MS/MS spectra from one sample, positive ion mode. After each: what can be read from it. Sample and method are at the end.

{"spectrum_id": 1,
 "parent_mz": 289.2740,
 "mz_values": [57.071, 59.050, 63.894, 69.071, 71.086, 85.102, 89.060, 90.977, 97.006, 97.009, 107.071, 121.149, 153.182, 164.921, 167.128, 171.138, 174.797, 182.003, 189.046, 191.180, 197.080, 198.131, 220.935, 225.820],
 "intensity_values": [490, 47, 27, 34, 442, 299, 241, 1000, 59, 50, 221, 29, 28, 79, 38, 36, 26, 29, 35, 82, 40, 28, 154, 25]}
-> Ion C17H37O3+, likely [M+H]+ of C17H36O3; structure open. Likely class: Organooxygen compounds. Confidence 0.97. Eluted at 3.4 min. CE 27.5.
Structure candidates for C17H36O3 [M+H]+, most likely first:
0.30 2-(2-tridecoxyethoxy)ethanol, CCCCCCCCCCCCCOCCOCCO
0.04 2-[2-(11-methyldodecoxy)ethoxy]ethanol, CC(C)CCCCCCCCCCOCCOCCO
0.66 none of these
Assigned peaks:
191.180 C14H23+
107.071 C4H11O3+
85.102 C6H13+
71.086 C5H11+
59.050 C3H7O+
57.071 C4H9+

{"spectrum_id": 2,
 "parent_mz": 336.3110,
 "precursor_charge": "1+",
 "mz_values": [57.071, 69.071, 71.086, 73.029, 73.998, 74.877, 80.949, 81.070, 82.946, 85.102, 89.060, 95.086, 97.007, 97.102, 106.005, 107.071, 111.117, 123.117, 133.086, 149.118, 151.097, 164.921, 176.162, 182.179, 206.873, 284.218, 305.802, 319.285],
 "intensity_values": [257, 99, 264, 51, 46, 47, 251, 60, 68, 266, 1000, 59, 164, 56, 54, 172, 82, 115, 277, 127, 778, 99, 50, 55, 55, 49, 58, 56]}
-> [M+NH4]+ of C18H38O4; probably Triethylene Glycol Monododecyl Ether, CCCCCCCCCCCCOCCOCCOCCO or a near isomer. Likely class: Organooxygen compounds. Confidence 0.76. Eluted at 3.5 min. CE 27.5.
Structure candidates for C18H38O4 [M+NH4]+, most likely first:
0.76 Triethylene Glycol Monododecyl Ether, CCCCCCCCCCCCOCCOCCOCCO
0.03 2-[2-[2-(10-methylundecoxy)ethoxy]ethoxy]ethanol, CC(C)CCCCCCCCCOCCOCCOCCO
0.21 none of these
Assigned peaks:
319.285 C18H39O4+
151.097 C6H15O4+
149.118 C7H17O3+
123.117 C9H15+
111.117 C8H15+
107.071 C4H11O3+
97.102 C7H13+
95.086 C7H11+
85.102 C6H13+
81.070 C6H9+
73.029 C3H5O2+
71.086 C5H11+
69.071 C5H9+
57.071 C4H9+

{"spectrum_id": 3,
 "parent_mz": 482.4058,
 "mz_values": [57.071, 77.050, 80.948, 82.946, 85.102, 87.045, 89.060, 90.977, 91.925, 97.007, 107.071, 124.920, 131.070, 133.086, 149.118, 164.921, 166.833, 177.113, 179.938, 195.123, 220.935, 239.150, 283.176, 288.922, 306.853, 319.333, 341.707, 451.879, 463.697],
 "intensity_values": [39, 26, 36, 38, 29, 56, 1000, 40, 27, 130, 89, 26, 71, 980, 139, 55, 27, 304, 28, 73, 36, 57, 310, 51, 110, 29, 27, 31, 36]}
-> Ion C25H56NO7+, likely [M+NH4]+ of C25H52O7; structure open. Likely class: Organooxygen compounds. Confidence 0.88. Eluted at 3.5 min. CE 27.5.
Structure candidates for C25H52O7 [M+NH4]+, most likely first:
0.27 CCCCCCCCCCCCCOCCOCCOCCOCCOCCOCCO
0.08 CCCCCCCCCCCC(C)OCCOCCOCCOCCOCCOCCO (in silico)
0.65 none of these
Assigned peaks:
283.176 C12H27O7+
239.150 C10H23O6+
195.123 C8H19O5+
149.118 C7H17O3+
131.070 C6H11O3+
107.071 C4H11O3+
87.045 C4H7O2+

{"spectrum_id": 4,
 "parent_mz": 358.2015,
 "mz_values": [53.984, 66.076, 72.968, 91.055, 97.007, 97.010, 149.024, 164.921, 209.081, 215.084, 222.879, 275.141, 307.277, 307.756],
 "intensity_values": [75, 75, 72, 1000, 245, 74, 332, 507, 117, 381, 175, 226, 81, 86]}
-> Best ion formula, uncertain: C21H28NO4+. This spectrum alone may not be enough to confirm it. Eluted at 3.5 min. CE 27.5.

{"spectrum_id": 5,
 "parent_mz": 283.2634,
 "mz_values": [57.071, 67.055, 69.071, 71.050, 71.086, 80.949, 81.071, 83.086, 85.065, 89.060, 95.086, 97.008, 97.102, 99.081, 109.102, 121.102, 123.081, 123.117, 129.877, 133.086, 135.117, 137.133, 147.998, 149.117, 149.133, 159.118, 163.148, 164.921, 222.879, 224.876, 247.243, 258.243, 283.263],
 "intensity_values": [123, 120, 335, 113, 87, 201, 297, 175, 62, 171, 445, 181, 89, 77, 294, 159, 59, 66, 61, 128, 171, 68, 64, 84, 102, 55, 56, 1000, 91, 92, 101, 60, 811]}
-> Ion C18H35O2+, likely [M+H]+ of C18H34O2; structure open. Confidence 0.91. Eluted at 3.5 min. CE 27.5.
Assigned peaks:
283.263 C18H35O2+ (precursor)
247.243 C18H31+
149.133 C11H17+
137.133 C10H17+
135.117 C10H15+
123.117 C9H15+
123.081 C8H11O+
121.102 C9H13+
109.102 C8H13+
99.081 C6H11O+
97.102 C7H13+
95.086 C7H11+
85.065 C5H9O+
83.086 C6H11+
81.071 C6H9+
71.086 C5H11+
71.050 C4H7O+
69.071 C5H9+
67.055 C5H7+
57.071 C4H9+

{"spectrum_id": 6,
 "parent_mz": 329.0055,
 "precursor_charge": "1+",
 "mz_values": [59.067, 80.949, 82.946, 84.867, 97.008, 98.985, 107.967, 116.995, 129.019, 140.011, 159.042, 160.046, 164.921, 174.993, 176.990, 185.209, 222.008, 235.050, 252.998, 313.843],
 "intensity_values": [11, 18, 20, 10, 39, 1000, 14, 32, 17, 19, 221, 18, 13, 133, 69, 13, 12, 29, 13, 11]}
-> Best ion formula, uncertain: C9H19Cl3O4P+. What was isolated is the M+2 isotope of that ion. Eluted at 3.5 min. CE 27.5.

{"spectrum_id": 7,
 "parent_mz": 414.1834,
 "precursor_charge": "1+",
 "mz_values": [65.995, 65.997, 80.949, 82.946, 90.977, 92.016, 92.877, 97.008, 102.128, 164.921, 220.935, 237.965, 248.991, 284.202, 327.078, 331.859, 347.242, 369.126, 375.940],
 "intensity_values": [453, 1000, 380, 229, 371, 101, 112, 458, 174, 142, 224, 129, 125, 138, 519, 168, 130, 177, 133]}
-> Neutral losses: C2H7N to 369.126. By mass alone: 102.128 C6H16N+. Formula: undetermined. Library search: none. Eluted at 3.5 min. CE 27.5.

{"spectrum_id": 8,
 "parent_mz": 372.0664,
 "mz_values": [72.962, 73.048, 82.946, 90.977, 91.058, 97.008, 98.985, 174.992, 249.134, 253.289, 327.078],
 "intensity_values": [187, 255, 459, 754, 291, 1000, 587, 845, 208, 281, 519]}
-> Reads as inorganic or metal-containing ion. A better scan would help confirm this. Confidence 0.78. The spectrum may be mixed. Eluted at 3.5 min. CE 27.5.

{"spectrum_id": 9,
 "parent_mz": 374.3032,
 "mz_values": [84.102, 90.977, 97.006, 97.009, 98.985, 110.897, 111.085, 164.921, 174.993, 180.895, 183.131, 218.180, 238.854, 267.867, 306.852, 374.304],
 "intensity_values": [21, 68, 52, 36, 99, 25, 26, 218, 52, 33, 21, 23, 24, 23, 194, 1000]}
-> Composition C22H41NNaO2+; not identified further. Another ion of the same compound would help confirm this. The spectrum may be mixed. Eluted at 3.5 min. CE 27.5.

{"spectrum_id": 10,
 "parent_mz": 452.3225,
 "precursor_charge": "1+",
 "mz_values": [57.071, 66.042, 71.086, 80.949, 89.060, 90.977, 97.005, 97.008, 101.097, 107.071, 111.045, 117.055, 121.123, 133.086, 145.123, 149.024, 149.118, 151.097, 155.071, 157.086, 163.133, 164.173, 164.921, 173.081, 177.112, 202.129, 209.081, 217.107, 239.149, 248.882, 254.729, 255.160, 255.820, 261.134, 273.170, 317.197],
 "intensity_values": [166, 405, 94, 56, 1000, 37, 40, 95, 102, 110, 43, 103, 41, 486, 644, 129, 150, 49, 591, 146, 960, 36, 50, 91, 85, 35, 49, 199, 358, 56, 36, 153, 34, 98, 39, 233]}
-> Likely Bis[2-(2-butoxyethoxy)ethyl] hexandioate, CCCCOCCOCCOC(=O)CCCCC(=O)OCCOCCOCCCC (C22H42O8, [M+NH4]+). Confidence 0.71. Eluted at 3.5 min. CE 27.5.
Structure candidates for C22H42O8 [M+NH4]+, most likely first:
0.71 Bis[2-(2-butoxyethoxy)ethyl] hexandioate, CCCCOCCOCCOC(=O)CCCCC(=O)OCCOCCOCCCC
0.29 none of these
Assigned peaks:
239.149 C10H23O6+
217.107 C10H17O5+
209.081 C11H13O4+
177.112 C8H17O4+
173.081 C8H13O4+
163.133 C8H19O3+
157.086 C8H13O3+
155.071 C8H11O3+
151.097 C6H15O4+
149.118 C7H17O3+
149.024 C8H5O3+
145.123 C8H17O2+
133.086 C6H13O3+
117.055 C5H9O3+
111.045 C6H7O2+
107.071 C4H11O3+
101.097 C6H13O+
89.060 C4H9O2+
71.086 C5H11+
57.071 C4H9+

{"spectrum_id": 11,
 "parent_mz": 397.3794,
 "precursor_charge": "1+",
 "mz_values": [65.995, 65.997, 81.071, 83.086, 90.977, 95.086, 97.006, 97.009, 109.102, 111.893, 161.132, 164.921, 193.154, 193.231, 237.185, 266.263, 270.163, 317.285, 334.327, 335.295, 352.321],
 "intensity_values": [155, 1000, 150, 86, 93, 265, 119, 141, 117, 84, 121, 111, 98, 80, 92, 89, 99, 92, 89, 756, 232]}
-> Neutral losses: C2H7N to 352.321. By mass alone: 109.102 C8H13+, 95.086 C7H11+, 83.086 C6H11+. Formula: undetermined. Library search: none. Eluted at 3.5 min. CE 27.5.

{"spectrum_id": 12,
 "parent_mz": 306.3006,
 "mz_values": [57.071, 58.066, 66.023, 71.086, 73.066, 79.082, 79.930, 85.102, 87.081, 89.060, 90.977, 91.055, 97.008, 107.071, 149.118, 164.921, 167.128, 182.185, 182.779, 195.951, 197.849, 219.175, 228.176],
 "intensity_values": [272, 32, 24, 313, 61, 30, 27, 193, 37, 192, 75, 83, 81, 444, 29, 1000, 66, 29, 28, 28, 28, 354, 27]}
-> Ion C17H40NO3+, likely [M+NH4]+ of C17H36O3; structure open. Confidence 0.82. Eluted at 3.5 min. CE 27.5.
Structure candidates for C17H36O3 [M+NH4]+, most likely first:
0.22 2-(2-tridecoxyethoxy)ethanol, CCCCCCCCCCCCCOCCOCCO
0.04 2-[2-(11-methyldodecoxy)ethoxy]ethanol, CC(C)CCCCCCCCCCOCCOCCO
0.74 none of these
Assigned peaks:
107.071 C4H11O3+
85.102 C6H13+
73.066 C4H9O+
71.086 C5H11+
57.071 C4H9+

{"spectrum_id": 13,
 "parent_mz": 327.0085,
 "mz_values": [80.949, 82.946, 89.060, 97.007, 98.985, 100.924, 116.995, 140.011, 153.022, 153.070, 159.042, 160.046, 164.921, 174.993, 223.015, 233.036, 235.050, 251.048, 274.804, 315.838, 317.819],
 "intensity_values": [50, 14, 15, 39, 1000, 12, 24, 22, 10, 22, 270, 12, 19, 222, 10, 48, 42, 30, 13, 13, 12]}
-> Best ion formula, uncertain: C9H19Cl3O4P+. Eluted at 3.5 min. CE 27.5.

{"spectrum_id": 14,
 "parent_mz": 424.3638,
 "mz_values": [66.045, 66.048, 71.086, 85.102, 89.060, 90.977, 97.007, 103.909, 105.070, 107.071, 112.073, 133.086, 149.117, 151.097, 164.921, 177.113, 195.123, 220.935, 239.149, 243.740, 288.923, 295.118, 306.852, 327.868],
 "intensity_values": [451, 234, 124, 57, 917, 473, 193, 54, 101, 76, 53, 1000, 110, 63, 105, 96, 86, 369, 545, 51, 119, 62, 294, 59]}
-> [M+NH4]+ of C22H46O6; a weak lead is Laureth-5, CCCCCCCCCCCCOCCOCCOCCOCCOCCO or something close to it. Likely class: Organooxygen compounds. Confidence 0.58. Eluted at 3.5 min. CE 27.5.
Structure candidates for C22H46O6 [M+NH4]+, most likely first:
0.58 Laureth-5, CCCCCCCCCCCCOCCOCCOCCOCCOCCO
0.11 CCCCCCCCCCC(C)OCCOCCOCCOCCOCCO
0.31 none of these
Assigned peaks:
239.149 C10H23O6+
195.123 C8H19O5+
151.097 C6H15O4+
149.117 C7H17O3+
107.071 C4H11O3+
105.070 C8H9+
85.102 C6H13+
71.086 C5H11+

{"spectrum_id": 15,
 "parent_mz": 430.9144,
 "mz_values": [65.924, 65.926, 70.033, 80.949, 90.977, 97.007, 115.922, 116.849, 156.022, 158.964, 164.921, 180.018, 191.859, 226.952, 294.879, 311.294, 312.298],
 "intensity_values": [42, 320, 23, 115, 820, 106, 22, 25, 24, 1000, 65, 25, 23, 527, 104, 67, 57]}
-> Reads as salt cluster ion (C6H6O12Na7+). Confidence 0.84. Eluted at 3.5 min. CE 27.5.

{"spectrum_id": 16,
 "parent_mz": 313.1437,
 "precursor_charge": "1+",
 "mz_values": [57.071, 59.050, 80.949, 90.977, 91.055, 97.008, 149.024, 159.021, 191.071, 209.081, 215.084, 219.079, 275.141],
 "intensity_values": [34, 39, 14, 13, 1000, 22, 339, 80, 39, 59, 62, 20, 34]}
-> [M+H]+ of C19H20O4; probably Benzyl butyl phthalate, CCCCOC(=O)c1ccccc1C(=O)OCc1ccccc1 or a near isomer. Likely class: Benzene and substituted derivatives. Confidence 0.83. Eluted at 3.5 min. CE 27.5.
Structure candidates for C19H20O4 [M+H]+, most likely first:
0.83 Benzyl butyl phthalate, CCCCOC(=O)c1ccccc1C(=O)OCc1ccccc1
0.17 none of these
Assigned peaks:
209.081 C11H13O4+
149.024 C8H5O3+
91.055 C7H7+

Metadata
Instrument: Thermo Q Exactive Orbitrap
Run type: blank
Method: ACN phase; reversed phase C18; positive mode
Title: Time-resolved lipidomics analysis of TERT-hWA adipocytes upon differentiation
